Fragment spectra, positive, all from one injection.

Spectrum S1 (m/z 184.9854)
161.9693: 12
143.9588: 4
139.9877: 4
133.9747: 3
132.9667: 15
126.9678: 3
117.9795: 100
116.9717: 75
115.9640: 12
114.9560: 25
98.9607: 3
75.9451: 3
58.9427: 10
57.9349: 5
Likely inorganic or metal-containing ion. Observed at 6.5 min.

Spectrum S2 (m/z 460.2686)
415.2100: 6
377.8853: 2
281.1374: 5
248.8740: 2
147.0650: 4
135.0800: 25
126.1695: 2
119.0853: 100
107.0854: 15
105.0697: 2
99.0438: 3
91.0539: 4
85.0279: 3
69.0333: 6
Formula candidates: C26H38NO6+ (79% of fragment height). Assuming C26H38NO6+: fragment formulas: 415.2100 C24H31O6+, 281.1374 C15H21O5+, 135.0800 C9H11O+, 119.0853 C9H11+, 107.0854 C8H11+, 91.0539 C7H7+, 69.0333 C4H5O+. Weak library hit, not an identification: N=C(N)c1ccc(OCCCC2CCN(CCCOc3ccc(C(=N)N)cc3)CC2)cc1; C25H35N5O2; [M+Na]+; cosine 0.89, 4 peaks. Observed at 6.6 min.

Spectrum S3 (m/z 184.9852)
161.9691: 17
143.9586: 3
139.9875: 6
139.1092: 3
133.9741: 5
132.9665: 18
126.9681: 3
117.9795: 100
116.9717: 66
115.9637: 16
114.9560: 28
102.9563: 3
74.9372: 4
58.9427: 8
Likely inorganic or metal-containing ion. Observed at 6.0 min.

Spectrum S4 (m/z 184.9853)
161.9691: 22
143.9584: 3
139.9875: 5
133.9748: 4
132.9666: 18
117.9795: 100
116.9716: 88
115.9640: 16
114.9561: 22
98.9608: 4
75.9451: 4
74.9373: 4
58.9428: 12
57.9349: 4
Likely inorganic or metal-containing ion. Observed at 6.3 min.

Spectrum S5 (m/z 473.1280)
473.1272: 100 precursor
431.0806: 28 C24H17Cl2N4+ loss of C3H6
429.0659: 15 C24H15Cl2N4+ loss of C3H8
395.1040: 14 C24H16ClN4+ loss of C3H7Cl
315.0156: 7
183.9926: 7
136.1289: 5
99.0969: 5
59.9729: 5
Tentatively Clofazimine, CC(C)N=c1cc2n(-c3ccc(Cl)cc3)c3ccccc3nc-2cc1Nc1ccc(Cl)cc1 (C27H22Cl2N4, [M+H]+). Class: Diazanaphthalenes. Observed at 6.4 min.
Possible structures for C27H22Cl2N4 [M+H]+ (probability): Clofazimine, CC(C)N=c1cc2n(-c3ccc(Cl)cc3)c3ccccc3nc-2cc1Nc1ccc(Cl)cc1 (0.62) | N,5-bis(2-chlorophenyl)-3-propan-2-yliminophenazin-2-amine, CC(C)N=c1cc2n(-c3ccccc3Cl)c3ccccc3nc-2cc1Nc1ccccc1Cl (0.04) | N,5-bis(4-chlorophenyl)-3-propyliminophenazin-2-amine, CCCN=c1cc2n(-c3ccc(Cl)cc3)c3ccccc3nc-2cc1Nc1ccc(Cl)cc1 (0.03) | none of these (0.31)

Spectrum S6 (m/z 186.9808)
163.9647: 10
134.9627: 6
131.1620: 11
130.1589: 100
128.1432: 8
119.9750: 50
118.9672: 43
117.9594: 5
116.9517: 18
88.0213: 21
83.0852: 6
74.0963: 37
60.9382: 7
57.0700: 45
Likely inorganic or metal-containing ion. A better scan would help confirm this. Observed at 6.5 min.

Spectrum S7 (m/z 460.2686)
415.2117: 6 C24H31O6+ loss of C2H7N
281.1382: 4
135.0801: 23 C9H11O+
133.0645: 2
129.0544: 3
119.0853: 100 C9H11+
111.0439: 2
107.0853: 17 C8H11+
99.0437: 2
91.0539: 4
85.0283: 2
83.0488: 2
69.0334: 5 C4H5O+
57.0336: 2
Tentative composition C26H38NO6+. A better scan would help confirm this. Observed at 6.4 min.

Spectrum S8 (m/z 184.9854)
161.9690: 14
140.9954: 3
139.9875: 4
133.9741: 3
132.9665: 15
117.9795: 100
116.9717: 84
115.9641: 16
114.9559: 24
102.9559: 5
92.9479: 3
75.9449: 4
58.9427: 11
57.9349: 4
Likely inorganic or metal-containing ion. Observed at 6.1 min.

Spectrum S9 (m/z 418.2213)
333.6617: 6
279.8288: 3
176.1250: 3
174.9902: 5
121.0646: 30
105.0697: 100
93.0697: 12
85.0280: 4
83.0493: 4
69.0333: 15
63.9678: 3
Formula candidates: C23H32NO6+ (73% of fragment height). Assuming C23H32NO6+: assigned ions: 121.0646 C8H9O+, 105.0697 C8H9+, 93.0697 C7H9+, 85.0280 C4H5O2+, 83.0493 C5H7O+, 69.0333 C4H5O+. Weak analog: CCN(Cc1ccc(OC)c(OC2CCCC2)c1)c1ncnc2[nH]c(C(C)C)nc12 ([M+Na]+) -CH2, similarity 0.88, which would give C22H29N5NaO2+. Observed at 6.3 min.

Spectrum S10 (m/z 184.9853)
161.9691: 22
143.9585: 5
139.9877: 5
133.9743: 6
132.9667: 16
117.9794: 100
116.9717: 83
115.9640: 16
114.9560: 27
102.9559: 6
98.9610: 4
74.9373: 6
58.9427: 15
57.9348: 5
Likely inorganic or metal-containing ion. Observed at 6.4 min.

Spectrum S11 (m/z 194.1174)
194.1168: 100 precursor
152.9354: 6
135.0437: 85 C8H7O2+ loss of C3H9N
127.1356: 6
107.9283: 6
107.0491: 8 C7H7O+ loss of C4H9NO
104.0706: 8 C4H10NO2+ loss of C7H6
58.0652: 21 C3H8N+
Tentatively (4-carboxyphenyl)methyl-trimethylazanium, C[N+](C)(C)Cc1ccc(C(=O)O)cc1 (C11H16NO2, [M]+). Observed at 6.3 min.
Possible structures for C11H16NO2 [M]+ (probability): (4-carboxyphenyl)methyl-trimethylazanium, C[N+](C)(C)Cc1ccc(C(=O)O)cc1 (0.57) | (3-carboxyphenyl)methyl-trimethylazanium, C[N+](C)(C)Cc1cccc(C(=O)O)c1 (0.06) | none of these (0.37)

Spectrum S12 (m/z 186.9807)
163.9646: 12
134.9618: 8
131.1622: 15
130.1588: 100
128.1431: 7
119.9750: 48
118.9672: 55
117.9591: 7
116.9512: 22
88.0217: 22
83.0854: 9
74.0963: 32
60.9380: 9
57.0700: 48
Likely inorganic or metal-containing ion. A better scan would help confirm this. Observed at 6.3 min.

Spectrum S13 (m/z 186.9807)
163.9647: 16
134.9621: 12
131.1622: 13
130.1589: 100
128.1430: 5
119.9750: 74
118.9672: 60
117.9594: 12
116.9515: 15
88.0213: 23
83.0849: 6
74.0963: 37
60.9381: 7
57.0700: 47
Likely inorganic or metal-containing ion. A better scan would help confirm this. Observed at 6.4 min.

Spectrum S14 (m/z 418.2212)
387.1782: 6 C22H27O6+ loss of CH5N
352.1261: 3
281.2420: 2
267.1212: 5 C14H19O5+
147.0643: 6 C6H11O4+
129.0540: 3
121.0646: 30 C8H9O+
111.0439: 3
105.0697: 100 C8H9+
93.0697: 12 C7H9+
83.0489: 5 C5H7O+
69.0333: 14 C4H5O+
Tentative composition C23H32NO6+. A better scan would help confirm this. Observed at 6.2 min.

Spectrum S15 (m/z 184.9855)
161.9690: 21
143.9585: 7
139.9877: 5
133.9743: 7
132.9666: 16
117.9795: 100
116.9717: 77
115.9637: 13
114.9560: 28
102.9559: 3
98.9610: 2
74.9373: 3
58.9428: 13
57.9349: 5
Likely inorganic or metal-containing ion. Observed at 6.2 min.

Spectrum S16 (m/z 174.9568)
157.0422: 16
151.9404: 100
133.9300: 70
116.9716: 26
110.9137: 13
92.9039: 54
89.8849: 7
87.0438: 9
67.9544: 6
Likely inorganic or metal-containing ion. Observed at 6.5 min.

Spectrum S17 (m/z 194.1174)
194.1170: 100 precursor
191.1830: 6
186.7922: 7
135.0436: 81 C8H7O2+ loss of C3H9N
116.0109: 6
107.0491: 11 C7H7O+ loss of C4H9NO
58.0653: 18 C3H8N+
Tentatively (4-carboxyphenyl)methyl-trimethylazanium, C[N+](C)(C)Cc1ccc(C(=O)O)cc1 (C11H16NO2, [M]+). Observed at 6.5 min.
Possible structures for C11H16NO2 [M]+ (probability): (4-carboxyphenyl)methyl-trimethylazanium, C[N+](C)(C)Cc1ccc(C(=O)O)cc1 (0.57) | (3-carboxyphenyl)methyl-trimethylazanium, C[N+](C)(C)Cc1cccc(C(=O)O)c1 (0.06) | none of these (0.37)

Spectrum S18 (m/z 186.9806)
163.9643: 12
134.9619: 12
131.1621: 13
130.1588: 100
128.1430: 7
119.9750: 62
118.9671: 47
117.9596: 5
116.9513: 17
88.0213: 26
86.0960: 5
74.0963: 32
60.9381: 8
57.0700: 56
Likely inorganic or metal-containing ion. A better scan would help confirm this. Observed at 6.5 min.

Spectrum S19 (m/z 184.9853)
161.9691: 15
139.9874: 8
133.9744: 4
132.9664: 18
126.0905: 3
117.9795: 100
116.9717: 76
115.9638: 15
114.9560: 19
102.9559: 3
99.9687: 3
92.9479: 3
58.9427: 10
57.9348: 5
Likely inorganic or metal-containing ion. Observed at 5.9 min.

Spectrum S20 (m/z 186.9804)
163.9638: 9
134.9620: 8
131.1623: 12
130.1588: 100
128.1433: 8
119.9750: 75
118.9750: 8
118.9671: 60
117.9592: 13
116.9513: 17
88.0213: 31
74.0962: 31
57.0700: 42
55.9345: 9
Likely inorganic or metal-containing ion. A better scan would help confirm this. Observed at 5.9 min.

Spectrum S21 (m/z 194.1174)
194.1166: 100 precursor
176.0912: 14
135.0437: 98 C8H7O2+ loss of C3H9N
107.0486: 11 C7H7O+ loss of C4H9NO
104.0697: 8 C4H10NO2+ loss of C7H6
92.9722: 7
70.9747: 7
58.0652: 27 C3H8N+
Tentatively (4-carboxyphenyl)methyl-trimethylazanium, C[N+](C)(C)Cc1ccc(C(=O)O)cc1 (C11H16NO2, [M]+). Observed at 6.1 min.
Possible structures for C11H16NO2 [M]+ (probability): (4-carboxyphenyl)methyl-trimethylazanium, C[N+](C)(C)Cc1ccc(C(=O)O)cc1 (0.56) | (3-carboxyphenyl)methyl-trimethylazanium, C[N+](C)(C)Cc1cccc(C(=O)O)c1 (0.06) | none of these (0.38)

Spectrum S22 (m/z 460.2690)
360.6808: 6
300.7673: 7
299.9322: 6
135.0800: 29 C9H11O+
119.0853: 100 C9H11+
113.0164: 5
107.0853: 13 C8H11+
Tentative composition C26H38NO6+. A better scan would help confirm this. Observed at 6.3 min.

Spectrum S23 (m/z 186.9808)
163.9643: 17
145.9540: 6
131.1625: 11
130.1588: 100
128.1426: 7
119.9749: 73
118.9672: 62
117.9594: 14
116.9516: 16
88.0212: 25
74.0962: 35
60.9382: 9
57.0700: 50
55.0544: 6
Likely inorganic or metal-containing ion. A better scan would help confirm this. Observed at 6.1 min.

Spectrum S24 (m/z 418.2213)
387.1778: 6 C22H27O6+ loss of CH5N
267.1215: 6 C14H19O5+
147.0649: 5 C6H11O4+
129.0542: 3
121.0646: 34 C8H9O+
119.0486: 3
111.0436: 2
105.0697: 100 C8H9+
93.0698: 17 C7H9+
85.0282: 3
83.0488: 3
81.0332: 4 C5H5O+
69.0334: 14 C4H5O+
57.0338: 3
Tentative composition C23H32NO6+. A better scan would help confirm this. Observed at 6.0 min.

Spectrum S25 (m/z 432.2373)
387.1806: 5 C22H27O6+ loss of C2H7N
267.1214: 4 C14H19O5+
147.0648: 5 C6H11O4+
129.0542: 4 C6H9O3+
121.0645: 31 C8H9O+
119.0493: 2
111.0435: 2
105.0697: 100 C8H9+
93.0698: 13 C7H9+
91.0540: 2
85.0282: 4
83.0488: 2
69.0334: 10 C4H5O+
57.0335: 2
Tentative composition C24H34NO6+. Observed at 6.3 min.

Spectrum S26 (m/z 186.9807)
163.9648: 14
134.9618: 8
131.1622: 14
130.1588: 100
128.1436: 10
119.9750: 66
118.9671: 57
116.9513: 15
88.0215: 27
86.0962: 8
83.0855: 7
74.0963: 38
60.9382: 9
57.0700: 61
Likely inorganic or metal-containing ion. A better scan would help confirm this. Observed at 6.1 min.

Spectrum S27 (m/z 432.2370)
347.8167: 8
178.1657: 7
147.0650: 9 C6H11O4+
121.0644: 25 C8H9O+
119.0849: 13 C9H11+
105.0697: 100 C8H9+
93.0698: 10 C7H9+
89.0597: 9
69.0335: 15 C4H5O+
Tentative composition C24H34NO6+. Observed at 6.4 min.

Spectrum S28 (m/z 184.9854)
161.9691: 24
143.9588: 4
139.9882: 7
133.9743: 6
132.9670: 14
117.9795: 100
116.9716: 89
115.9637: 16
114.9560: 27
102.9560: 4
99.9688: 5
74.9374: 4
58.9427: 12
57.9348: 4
Likely inorganic or metal-containing ion. Observed at 6.3 min.

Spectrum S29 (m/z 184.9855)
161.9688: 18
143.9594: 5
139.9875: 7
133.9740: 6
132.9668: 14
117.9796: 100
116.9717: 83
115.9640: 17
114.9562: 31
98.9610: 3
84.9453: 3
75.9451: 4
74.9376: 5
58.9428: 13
Likely inorganic or metal-containing ion. Observed at 6.5 min.

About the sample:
Sample origin: Homo sapiens
Mass spectrometer: Q Exactive
Clinical group: cystic fibrosis
Treatment: before Trikafta
Project: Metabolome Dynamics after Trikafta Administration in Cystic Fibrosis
Keywords: Cystic fibrosis, TRIKAFTA
